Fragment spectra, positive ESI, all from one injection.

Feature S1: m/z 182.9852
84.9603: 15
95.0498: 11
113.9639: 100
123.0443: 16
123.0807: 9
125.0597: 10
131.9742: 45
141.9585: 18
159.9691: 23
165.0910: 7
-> Probably not a sample metabolite as such: iron adduct ion, FeC5H7N2O2+. A better scan would help confirm this. It comes off at 2.9 min.

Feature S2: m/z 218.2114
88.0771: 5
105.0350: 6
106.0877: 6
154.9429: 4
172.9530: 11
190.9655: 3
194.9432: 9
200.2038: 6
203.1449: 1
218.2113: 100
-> Ion formula probably C12H28NO2+. A better scan would help confirm this. It comes off at 2.9 min.

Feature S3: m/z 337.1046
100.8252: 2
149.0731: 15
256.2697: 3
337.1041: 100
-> Ion formula C18H18NaO5+; adduct and structure open. Another ion of the same compound would help confirm this. It comes off at 2.8 min.

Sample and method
Listed for the study as a whole: Homo sapiens, environmental samples
MS platform: Orbitrap (Q-Exactive)
Study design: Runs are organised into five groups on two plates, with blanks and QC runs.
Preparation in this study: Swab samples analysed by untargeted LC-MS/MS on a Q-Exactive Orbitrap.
Material: swab
